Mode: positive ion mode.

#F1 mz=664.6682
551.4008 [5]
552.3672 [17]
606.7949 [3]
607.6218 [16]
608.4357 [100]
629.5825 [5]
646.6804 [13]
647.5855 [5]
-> Likely inorganic or metal-containing ion. A better scan would help confirm this. Retention time: 64.1 min.

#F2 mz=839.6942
146.9819 [30] C2H5NaO4P+
184.0733 [12]
634.6497 [7] C42H84NO2+
656.6308 [100] C42H83NNaO2+
657.6348 [26]
780.6228 [65] C44H88NNaO6P+ loss of C3H9N
781.6286 [19]
839.6987 [7] C47H97N2NaO6P+ precursor
-> C47H97N2NaO6P+; most likely C47H97N2O6P as [M+Na]+. No structure assigned. Class: Sphingolipids. Retention time: 64.2 min.

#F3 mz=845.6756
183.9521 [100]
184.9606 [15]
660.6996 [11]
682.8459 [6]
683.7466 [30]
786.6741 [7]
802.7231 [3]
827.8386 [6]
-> Best ion formula, uncertain: C48H95NO8P+. The selected precursor is its M+1 isotope peak. Retention time: 64.3 min.

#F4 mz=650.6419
266.2844 [19] C18H36N+
268.3000 [16] C18H38N+
284.2947 [39] C18H38NO+
285.2979 [4]
302.3054 [9] C18H40NO2+
366.3729 [3]
614.6237 [7] C42H80NO+ loss of 2 H2O
632.6336 [100] C42H82NO2+ loss of H2O
633.6375 [30]
-> A weak lead: Cer 42:1;O2, C42H83NO3, [M+H]+. Retention time: 64.4 min.

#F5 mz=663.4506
439.2032 [13] C26H32O4P+
495.2657 [100] C30H40O4P+
551.3281 [76] C34H48O4P+
607.3907 [21] C38H56O4P+ loss of C4H8
-> Likely Tris(2,4-di-tert-butylphenyl)phosphate, CC(C)(C)c1ccc(OP(=O)(Oc2ccc(C(C)(C)C)cc2C(C)(C)C)Oc2ccc(C(C)(C)C)cc2C(C)(C)C)c(C(C)(C)C)c1 or a close isomer (C42H63O4P, [M+H]+). Class: Organic phosphoric acids and derivatives. Retention time: 64.4 min.
Ranked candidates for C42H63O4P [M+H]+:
  Tris(2,4-di-tert-butylphenyl)phosphate, CC(C)(C)c1ccc(OP(=O)(Oc2ccc(C(C)(C)C)cc2C(C)(C)C)Oc2ccc(C(C)(C)C)cc2C(C)(C)C)c(C(C)(C)C)c1, p=40%
  tris(3,5-ditert-butylphenyl) phosphate, CC(C)(C)c1cc(OP(=O)(Oc2cc(C(C)(C)C)cc(C(C)(C)C)c2)Oc2cc(C(C)(C)C)cc(C(C)(C)C)c2)cc(C(C)(C)C)c1, p=4%
  other, p=56%

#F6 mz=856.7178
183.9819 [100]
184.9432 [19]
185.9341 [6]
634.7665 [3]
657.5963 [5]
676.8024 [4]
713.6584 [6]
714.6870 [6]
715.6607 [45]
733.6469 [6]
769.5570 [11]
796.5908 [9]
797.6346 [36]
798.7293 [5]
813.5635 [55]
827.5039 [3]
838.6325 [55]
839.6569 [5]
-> Best ion formula, uncertain: C50H98NO9+. A better scan would help confirm this. Some main peaks are unassigned, so the spectrum may be mixed. Retention time: 64.4 min.

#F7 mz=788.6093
183.9650 [100] C2H3NO7P+
603.5665 [25]
647.6385 [6]
770.7277 [5]
-> Best ion formula, uncertain: C44H87NO8P+. Class: Glycerophospholipids. A better scan would help confirm this. Retention time: 64.4 min.

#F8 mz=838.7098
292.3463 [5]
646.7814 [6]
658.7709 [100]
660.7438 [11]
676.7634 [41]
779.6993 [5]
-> The ion is C50H96NO8+. A better scan would help confirm this. Some main peaks are unassigned, so the spectrum may be mixed. Retention time: 64.5 min.

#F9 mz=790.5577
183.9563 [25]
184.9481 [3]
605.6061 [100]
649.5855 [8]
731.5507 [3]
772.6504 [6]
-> The ion is C42H81NO10P+. A better scan would help confirm this. Retention time: 64.6 min.

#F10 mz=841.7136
183.9913 [23] C7H5O4P+•
656.6299 [6]
658.6724 [4]
659.7117 [9]
660.7408 [12] C46H94N+
661.7454 [21]
678.6823 [5]
679.7134 [8]
695.7385 [3]
717.6618 [21] C42H90N2O4P+
780.6516 [4]
781.6846 [53] C48H94O5P+ loss of CH4N2O
782.6666 [100]
823.7892 [8]
-> Likely the lipid SM 44:2;O2 (C49H97N2O6P, [M+H]+). A better scan would help confirm this. Retention time: 64.7 min.

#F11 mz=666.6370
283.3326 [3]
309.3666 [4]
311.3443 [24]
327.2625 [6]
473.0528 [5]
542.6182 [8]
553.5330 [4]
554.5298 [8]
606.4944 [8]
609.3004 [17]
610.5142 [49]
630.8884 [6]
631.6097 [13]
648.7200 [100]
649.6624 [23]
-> Best ion formula, uncertain: C42H84NO4+. Some main peaks are unassigned, so the spectrum may be mixed. Retention time: 64.7 min.

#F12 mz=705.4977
184.0735 [19]
327.0782 [88] C18H16O4P+
328.0818 [9]
453.2191 [100] C27H34O4P+
454.2228 [17]
579.3602 [66] C36H52O4P+
580.3632 [16]
705.5005 [20] C45H70O4P+ precursor
-> Best ion formula, uncertain: C45H70O4P+. Retention time: 64.8 min.
Ranked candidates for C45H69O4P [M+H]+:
  tris(2-nonylphenyl) phosphate, CCCCCCCCCc1ccccc1OP(=O)(Oc1ccccc1CCCCCCCCC)Oc1ccccc1CCCCCCCCC, p=9%
  tris[2-(7-methyloctyl)phenyl] phosphate, CC(C)CCCCCCc1ccccc1OP(=O)(Oc1ccccc1CCCCCCC(C)C)Oc1ccccc1CCCCCCC(C)C, p=7%
  tris(4-nonylphenyl) phosphate, CCCCCCCCCc1ccc(OP(=O)(Oc2ccc(CCCCCCCCC)cc2)Oc2ccc(CCCCCCCCC)cc2)cc1, p=7%
  CCCCCCC(C)(C)c1ccc(OP(=O)(Oc2ccc(C(C)(C)CCCCCC)cc2)Oc2ccc(C(C)(C)CCCCCC)cc2)cc1 (in silico), p=4%
  other, p=73%

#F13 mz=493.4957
95.0853 [43] C7H11+
97.1010 [31] C7H13+
103.0752 [10] C5H11O2+
109.1011 [33] C8H13+
111.1167 [18] C8H15+
121.1012 [7] C9H13+
123.1168 [22] C9H15+
125.0961 [9] C8H13O+
125.1325 [7] C9H17+
135.1169 [12] C10H15+
137.1325 [10] C10H17+
139.1118 [11] C9H15O+
149.1326 [11] C11H17+
153.1276 [10] C10H17O+
163.1483 [9] C12H19+
167.1431 [7] C11H19O+
177.1639 [6] C13H21+
181.1588 [6] C12H21O+
195.1744 [5] C13H23O+
439.4513 [82] C29H59O2+ loss of C4H6
440.4547 [16]
493.4991 [100] C33H65O2+ precursor
-> Best ion formula, uncertain: C33H65O2+. A better scan would help confirm this. Retention time: 64.9 min.

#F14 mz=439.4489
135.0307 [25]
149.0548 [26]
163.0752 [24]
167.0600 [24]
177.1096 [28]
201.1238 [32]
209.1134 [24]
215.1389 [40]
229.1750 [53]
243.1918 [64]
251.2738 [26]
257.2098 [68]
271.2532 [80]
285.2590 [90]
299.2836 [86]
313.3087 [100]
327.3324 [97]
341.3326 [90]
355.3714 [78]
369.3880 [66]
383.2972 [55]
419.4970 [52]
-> Best ion formula, uncertain: C29H59O2+. Some main peaks are unassigned, so the spectrum may be mixed. Retention time: 64.9 min.

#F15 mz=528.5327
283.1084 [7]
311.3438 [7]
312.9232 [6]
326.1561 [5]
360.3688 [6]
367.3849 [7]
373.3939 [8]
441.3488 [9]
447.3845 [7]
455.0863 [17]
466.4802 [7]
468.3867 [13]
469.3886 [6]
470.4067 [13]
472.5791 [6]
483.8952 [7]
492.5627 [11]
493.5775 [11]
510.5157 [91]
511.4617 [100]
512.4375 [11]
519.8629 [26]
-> Best ion formula, uncertain: C33H70NO3+. A better scan would help confirm this. Retention time: 65.0 min.

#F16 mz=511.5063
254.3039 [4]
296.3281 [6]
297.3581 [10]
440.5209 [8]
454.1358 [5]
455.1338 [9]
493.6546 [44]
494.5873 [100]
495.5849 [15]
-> Likely inorganic or metal-containing ion. Retention time: 65.1 min.

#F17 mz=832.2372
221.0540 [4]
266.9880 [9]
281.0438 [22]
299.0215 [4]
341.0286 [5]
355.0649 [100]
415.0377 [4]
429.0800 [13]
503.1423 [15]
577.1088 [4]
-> Likely siloxane background ion. A better scan would help confirm this. Retention time: 65.1 min.

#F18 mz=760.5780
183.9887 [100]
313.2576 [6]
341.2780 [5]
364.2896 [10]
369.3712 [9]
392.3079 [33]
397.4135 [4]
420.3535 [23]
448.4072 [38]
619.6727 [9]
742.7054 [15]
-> Best ion formula, uncertain: C42H83NO8P+. A better scan would help confirm this. Retention time: 65.1 min.

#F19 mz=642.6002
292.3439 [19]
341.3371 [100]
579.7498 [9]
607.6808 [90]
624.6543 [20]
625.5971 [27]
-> Best ion formula, uncertain: C39H80NO5+. A better scan would help confirm this. Retention time: 65.2 min.

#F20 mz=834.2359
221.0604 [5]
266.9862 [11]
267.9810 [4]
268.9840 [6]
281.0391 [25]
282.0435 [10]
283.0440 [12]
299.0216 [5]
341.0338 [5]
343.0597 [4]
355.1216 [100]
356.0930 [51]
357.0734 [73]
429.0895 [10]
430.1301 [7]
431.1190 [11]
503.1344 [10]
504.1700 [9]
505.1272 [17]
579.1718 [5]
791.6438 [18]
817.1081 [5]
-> Likely siloxane background ion. A better scan would help confirm this. Retention time: 65.2 min.

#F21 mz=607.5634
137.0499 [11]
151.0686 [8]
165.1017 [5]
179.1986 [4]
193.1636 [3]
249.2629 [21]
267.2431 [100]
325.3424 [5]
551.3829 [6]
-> Best ion formula, uncertain: C39H75O4+. A better scan would help confirm this. Retention time: 65.2 min.

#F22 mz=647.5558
95.0852 [4] C7H11+
97.1009 [3] C7H13+
104.9092 [1]
109.1011 [4] C8H13+
111.1167 [1] C8H15+
121.1009 [1] C9H13+
123.1168 [2] C9H15+
135.1168 [1] C10H15+
266.2839 [6]
267.2866 [4]
280.2996 [1]
281.3027 [1]
284.2956 [1]
310.3107 [2]
313.2741 [2] C19H37O3+
341.3049 [11] C21H41O3+
363.2889 [2]
364.3584 [2]
386.8491 [1]
628.6449 [2]
629.6444 [2]
647.5587 [100] C39H76NaO5+ precursor
-> C39H76NaO5+; most likely C39H76O5 as [M+Na]+. No structure assigned. Class: Glycerolipids. Retention time: 65.2 min.

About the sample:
Organism or sample type: Homo sapiens
Acquired on: LTQ Orbitrap Velos
Preparation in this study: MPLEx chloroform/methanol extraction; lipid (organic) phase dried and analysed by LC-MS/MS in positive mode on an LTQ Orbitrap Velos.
Run details: method: lipidomics, positive mode; treatment: mock infection; time: 3 hours; material: Calu-3 2B4 cells
Study: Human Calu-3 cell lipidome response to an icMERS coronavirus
